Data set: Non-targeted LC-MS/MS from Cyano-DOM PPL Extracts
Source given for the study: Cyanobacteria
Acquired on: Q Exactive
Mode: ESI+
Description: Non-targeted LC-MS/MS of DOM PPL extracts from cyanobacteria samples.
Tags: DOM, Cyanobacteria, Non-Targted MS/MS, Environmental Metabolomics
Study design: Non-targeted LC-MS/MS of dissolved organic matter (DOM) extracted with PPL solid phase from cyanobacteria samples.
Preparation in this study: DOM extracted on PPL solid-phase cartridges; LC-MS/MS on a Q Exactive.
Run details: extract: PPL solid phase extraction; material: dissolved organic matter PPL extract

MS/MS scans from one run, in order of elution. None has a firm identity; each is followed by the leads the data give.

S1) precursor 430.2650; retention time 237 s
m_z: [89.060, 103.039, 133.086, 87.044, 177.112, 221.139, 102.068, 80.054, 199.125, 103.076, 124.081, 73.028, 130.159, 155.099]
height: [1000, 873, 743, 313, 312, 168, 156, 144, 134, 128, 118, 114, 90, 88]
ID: Fragment formulas: 133.086 C6H13O3+, 103.039 C4H7O3+, 89.060 C4H9O2+. C18H40NO10+; most likely C18H36O10 as [M+NH4]+. No structure assigned. Confidence 0.86.
Candidates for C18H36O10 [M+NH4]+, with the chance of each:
- CCOC(=O)COCCOCCOCCOCCOCCOCCOCCO, p=0.06
- COC(=O)CCOCCOCCOCCOCCOCCOCCOCCO, p=0.06
- none of these, p=0.88

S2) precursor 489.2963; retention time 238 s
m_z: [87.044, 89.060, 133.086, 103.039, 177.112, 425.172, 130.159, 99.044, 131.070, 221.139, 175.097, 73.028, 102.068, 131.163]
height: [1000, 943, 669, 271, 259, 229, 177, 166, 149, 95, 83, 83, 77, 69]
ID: Fragments with one fitting formula: 130.159 C8H20N+, 103.039 C4H7O3+, 99.044 C5H7O2+, 89.060 C4H9O2+, 87.044 C4H7O2+. Tentative formulas, best first: C27H41N2O6+ (score 0.29, explains 88%).

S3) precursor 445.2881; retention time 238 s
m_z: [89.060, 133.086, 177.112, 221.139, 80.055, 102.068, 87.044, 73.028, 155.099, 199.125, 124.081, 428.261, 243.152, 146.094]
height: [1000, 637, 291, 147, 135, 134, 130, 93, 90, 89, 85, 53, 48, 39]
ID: Fragments with one fitting formula: 89.060 C4H9O2+, 87.044 C4H7O2+, 73.028 C3H5O2+.

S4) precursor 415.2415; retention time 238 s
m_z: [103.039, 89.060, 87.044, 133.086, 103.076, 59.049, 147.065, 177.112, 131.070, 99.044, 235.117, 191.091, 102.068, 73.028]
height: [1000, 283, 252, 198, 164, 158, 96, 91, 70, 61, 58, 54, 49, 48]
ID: Fragments with one fitting formula: 103.076 C5H11O2+, 103.039 C4H7O3+, 89.060 C4H9O2+, 87.044 C4H7O2+, 59.049 C3H7O+.

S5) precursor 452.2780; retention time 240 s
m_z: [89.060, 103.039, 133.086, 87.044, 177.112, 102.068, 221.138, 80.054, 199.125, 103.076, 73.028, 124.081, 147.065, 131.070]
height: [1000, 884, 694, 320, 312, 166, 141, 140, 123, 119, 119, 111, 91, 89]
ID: Fragments with one fitting formula: 103.076 C5H11O2+, 103.039 C4H7O3+, 89.060 C4H9O2+, 87.044 C4H7O2+, 73.028 C3H5O2+. Tentative formulas, best first: C21H43NO7P+ (score 0.71, explains 92%). Top candidate: [M+H]+ of C21H42NO7P.

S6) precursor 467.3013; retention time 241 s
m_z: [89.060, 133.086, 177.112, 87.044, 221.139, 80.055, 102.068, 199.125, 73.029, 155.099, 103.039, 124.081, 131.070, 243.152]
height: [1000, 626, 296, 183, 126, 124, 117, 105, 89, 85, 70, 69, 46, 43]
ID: Fragments with one fitting formula: 103.039 C4H7O3+, 89.060 C4H9O2+, 87.044 C4H7O2+, 73.029 C3H5O2+.

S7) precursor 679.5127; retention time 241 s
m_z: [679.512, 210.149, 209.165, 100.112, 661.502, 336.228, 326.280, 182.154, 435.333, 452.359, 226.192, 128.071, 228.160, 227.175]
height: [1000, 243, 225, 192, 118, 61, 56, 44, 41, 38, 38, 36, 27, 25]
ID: Losses from the precursor: H2O to 661.502. Tentatively O=C1CCCCC(=O)NCCCCCCNC(=O)CCCCC(=O)NCCCCCCNC(=O)CCCCC(=O)NCCCCCCN1 or a related isomer (C36H66N6O6, [M+H]+). Confidence 0.51.
Candidates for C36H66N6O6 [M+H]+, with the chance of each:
- O=C1CCCCC(=O)NCCCCCCNC(=O)CCCCC(=O)NCCCCCCNC(=O)CCCCC(=O)NCCCCCCN1, p=0.35
- none of these, p=0.65

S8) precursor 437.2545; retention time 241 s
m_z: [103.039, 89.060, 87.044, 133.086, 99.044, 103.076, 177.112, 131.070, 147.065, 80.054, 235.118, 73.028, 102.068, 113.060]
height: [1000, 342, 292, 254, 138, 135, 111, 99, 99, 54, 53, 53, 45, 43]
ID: Best ion formula, uncertain: C24H37O7+. The call may need more than this one scan. Confidence 0.53.

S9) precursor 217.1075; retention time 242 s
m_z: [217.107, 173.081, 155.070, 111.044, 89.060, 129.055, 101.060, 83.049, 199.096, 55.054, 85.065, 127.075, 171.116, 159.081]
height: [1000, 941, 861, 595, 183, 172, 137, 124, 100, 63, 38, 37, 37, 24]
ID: Losses from the precursor: H2O to 199.096. Tentatively Lactone G (AA-DEG), O=C1CCCCC(=O)OCCOCCO1 or a related isomer (C10H16O5, [M+H]+). Confidence 0.61.
Candidates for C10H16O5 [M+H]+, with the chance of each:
- Lactone G (AA-DEG), O=C1CCCCC(=O)OCCOCCO1, p=0.31
- none of these, p=0.69

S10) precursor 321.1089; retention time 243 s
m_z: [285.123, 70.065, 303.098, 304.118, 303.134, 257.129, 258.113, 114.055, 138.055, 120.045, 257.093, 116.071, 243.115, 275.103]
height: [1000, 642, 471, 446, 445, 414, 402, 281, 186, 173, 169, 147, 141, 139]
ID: Losses from the precursor: H2O to 303.098, CH2O2 to 275.103, CH2O2 + H2O to 257.093. C15H17N2O6+; most likely C15H16N2O6 as [M+H]+. No structure assigned.

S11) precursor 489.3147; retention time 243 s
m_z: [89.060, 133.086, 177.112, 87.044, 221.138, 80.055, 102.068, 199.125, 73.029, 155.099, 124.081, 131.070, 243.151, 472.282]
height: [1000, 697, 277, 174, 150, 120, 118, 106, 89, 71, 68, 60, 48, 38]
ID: Fragments with one fitting formula: 131.070 C6H11O3+, 89.060 C4H9O2+, 87.044 C4H7O2+, 73.029 C3H5O2+.

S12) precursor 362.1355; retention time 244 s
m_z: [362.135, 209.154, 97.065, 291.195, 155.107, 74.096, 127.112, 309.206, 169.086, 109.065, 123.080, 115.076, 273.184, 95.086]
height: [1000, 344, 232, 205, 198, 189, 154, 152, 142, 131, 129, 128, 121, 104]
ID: The ion is C17H20N3O6+. This ion alone may not settle the call. Confidence 0.95.

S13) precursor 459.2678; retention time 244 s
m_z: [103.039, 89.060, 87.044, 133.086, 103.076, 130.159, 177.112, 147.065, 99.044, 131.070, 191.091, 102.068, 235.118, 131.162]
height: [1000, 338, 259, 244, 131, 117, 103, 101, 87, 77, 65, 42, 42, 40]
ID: Fragments with one fitting formula: 130.159 C8H20N+, 103.076 C5H11O2+, 103.039 C4H7O3+, 89.060 C4H9O2+, 87.044 C4H7O2+.

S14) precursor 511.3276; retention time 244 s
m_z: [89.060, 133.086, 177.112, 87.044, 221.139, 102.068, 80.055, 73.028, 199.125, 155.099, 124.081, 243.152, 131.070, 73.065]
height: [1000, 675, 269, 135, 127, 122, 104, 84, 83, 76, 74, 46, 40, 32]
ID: Fragments with one fitting formula: 89.060 C4H9O2+, 87.044 C4H7O2+, 73.028 C3H5O2+.

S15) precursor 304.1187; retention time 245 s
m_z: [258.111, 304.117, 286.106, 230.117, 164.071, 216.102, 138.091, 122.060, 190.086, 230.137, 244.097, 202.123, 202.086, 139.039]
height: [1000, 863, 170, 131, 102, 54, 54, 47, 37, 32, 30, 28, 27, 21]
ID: Losses from the precursor: C2H2O3 to 230.117. C16H18NO5+; most likely C16H17NO5 as [M+H]+. No structure assigned.

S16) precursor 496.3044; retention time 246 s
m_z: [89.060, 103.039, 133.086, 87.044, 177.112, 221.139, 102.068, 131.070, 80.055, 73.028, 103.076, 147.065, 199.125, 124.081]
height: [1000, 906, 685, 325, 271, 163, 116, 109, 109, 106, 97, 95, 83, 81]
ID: Tentative formulas, best first: C23H47NO8P+ (score 0.81, explains 92%). Top candidate: [M+H]+ of C23H46NO8P. If C23H47NO8P+: main product ions: 133.086 C6H13O3+, 103.039 C4H7O3+, 89.060 C4H9O2+.

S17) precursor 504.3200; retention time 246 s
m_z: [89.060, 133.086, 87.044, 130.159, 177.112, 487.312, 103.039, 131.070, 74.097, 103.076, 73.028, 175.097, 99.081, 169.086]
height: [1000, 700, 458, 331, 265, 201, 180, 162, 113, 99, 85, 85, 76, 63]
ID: Fragments with one fitting formula: 130.159 C8H20N+, 103.039 C4H7O3+, 89.060 C4H9O2+, 87.044 C4H7O2+, 74.097 C4H12N+. Tentative formulas, best first: C25H46NO9+ (score 0.17, explains 100%).

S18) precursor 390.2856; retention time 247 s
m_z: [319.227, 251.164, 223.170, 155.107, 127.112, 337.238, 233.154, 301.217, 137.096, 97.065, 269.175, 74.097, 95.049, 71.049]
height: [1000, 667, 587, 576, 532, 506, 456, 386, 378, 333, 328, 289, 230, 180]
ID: Best ion formula, uncertain: C20H40NO6+. This scan alone may not settle the call. Confidence 0.75.

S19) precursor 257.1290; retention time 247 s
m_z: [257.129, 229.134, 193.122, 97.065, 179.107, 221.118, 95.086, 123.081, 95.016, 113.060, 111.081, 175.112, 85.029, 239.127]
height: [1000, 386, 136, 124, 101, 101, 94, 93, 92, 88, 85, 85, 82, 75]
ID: Losses from the precursor: CO to 229.134. Fragments with one fitting formula: 123.081 C8H11O+, 113.060 C6H9O2+, 111.081 C7H11O+, 97.065 C6H9O+, 95.086 C7H11+. Tentative formulas, best first: C15H17N2O2+ (score 0.52, explains 81%). Top candidate: [M+H]+ of C15H16N2O2.

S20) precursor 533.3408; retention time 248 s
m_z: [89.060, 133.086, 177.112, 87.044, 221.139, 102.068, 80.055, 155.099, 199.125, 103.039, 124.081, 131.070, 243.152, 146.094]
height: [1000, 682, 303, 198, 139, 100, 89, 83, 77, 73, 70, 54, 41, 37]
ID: Fragments with one fitting formula: 103.039 C4H7O3+, 89.060 C4H9O2+, 87.044 C4H7O2+.

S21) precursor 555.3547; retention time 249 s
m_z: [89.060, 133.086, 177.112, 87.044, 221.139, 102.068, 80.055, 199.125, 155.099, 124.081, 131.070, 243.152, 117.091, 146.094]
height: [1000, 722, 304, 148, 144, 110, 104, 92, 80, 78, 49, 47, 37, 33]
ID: Fragments with one fitting formula: 89.060 C4H9O2+, 87.044 C4H7O2+.

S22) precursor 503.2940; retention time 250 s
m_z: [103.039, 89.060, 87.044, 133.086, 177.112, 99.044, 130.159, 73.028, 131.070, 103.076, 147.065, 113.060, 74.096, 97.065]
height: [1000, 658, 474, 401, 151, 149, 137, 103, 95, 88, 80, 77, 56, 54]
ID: Fragments with one fitting formula: 130.159 C8H20N+, 103.039 C4H7O3+, 99.044 C5H7O2+, 89.060 C4H9O2+, 87.044 C4H7O2+.

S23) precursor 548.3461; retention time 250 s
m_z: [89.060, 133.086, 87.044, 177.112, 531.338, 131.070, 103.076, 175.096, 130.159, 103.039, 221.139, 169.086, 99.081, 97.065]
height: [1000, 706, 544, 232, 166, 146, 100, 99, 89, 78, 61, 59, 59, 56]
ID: Fragments with one fitting formula: 130.159 C8H20N+, 103.076 C5H11O2+, 103.039 C4H7O3+, 89.060 C4H9O2+, 87.044 C4H7O2+. Tentative formulas, best first: C27H50NO10+ (score 0.23, explains 100%).

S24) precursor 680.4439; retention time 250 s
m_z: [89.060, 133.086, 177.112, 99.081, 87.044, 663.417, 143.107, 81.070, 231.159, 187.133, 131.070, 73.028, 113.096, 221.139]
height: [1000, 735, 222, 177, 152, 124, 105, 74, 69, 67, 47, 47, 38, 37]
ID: Losses from the precursor: NH3 to 663.417. Tentatively OCCOCCOCCOCCOCCOCCOCCCCOCCOCCOCCOCCOCCOCCOCCO or a related isomer (C30H62O15, [M+NH4]+). Confidence 0.52.
Candidates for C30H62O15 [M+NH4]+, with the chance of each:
- CCOCCOCCOCCOCCOCCOCCOCCOCCOCCOCCOCCOCCOCCOCCO, p=0.30
- OCCOCCOCCOCCOCCOCCOCCCCOCCOCCOCCOCCOCCOCCOCCO, p=0.17
- none of these, p=0.53

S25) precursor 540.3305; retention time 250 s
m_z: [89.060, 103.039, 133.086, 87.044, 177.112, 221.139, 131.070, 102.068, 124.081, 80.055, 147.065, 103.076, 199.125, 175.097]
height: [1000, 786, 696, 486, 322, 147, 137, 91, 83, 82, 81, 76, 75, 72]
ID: Fragments with one fitting formula: 131.070 C6H11O3+, 103.076 C5H11O2+, 103.039 C4H7O3+, 89.060 C4H9O2+, 87.044 C4H7O2+. Tentative formulas, best first: C25H51NO9P+ (score 0.74, explains 93%). Top candidate: [M+H]+ of C25H50NO9P.

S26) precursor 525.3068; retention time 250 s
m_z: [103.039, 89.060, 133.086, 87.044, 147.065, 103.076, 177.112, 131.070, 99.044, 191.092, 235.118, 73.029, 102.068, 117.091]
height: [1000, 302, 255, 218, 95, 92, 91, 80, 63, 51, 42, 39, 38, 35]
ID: Tentative formulas, best first: C28H45O9+ (score 0.81, explains 97%). If C28H45O9+: fragments: 133.086 C6H13O3+, 103.039 C4H7O3+, 89.060 C4H9O2+, 87.044 C4H7O2+.

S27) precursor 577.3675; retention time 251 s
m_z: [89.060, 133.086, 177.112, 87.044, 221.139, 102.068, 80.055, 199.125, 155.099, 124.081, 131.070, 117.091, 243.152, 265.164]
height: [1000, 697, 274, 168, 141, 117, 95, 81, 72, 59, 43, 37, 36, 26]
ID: Fragments with one fitting formula: 89.060 C4H9O2+, 87.044 C4H7O2+.

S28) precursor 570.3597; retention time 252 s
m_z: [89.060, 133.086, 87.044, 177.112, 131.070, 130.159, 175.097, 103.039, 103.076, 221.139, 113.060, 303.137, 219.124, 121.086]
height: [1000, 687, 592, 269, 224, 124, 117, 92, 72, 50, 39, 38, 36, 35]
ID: Fragments with one fitting formula: 130.159 C8H20N+, 103.076 C5H11O2+, 103.039 C4H7O3+, 89.060 C4H9O2+, 87.044 C4H7O2+.

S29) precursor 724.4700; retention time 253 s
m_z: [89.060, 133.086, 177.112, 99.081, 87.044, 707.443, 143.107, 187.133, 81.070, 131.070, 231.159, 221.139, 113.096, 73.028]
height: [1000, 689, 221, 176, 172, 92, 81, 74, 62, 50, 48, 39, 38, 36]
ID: Best ion formula, uncertain: C32H70NO16+. Confidence 0.59.
Candidates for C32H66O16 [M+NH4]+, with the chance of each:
- OCCOCCOCCOCCOCCOCCOCCOCCCCOCCOCCOCCOCCOCCOCCOCCO (in silico), p=0.11
- CCOCCOCCOCCOCCOCCOCCOCCOCCOCCOCCOCCOCCOCCOCCOCCO, p=0.04
- none of these, p=0.85
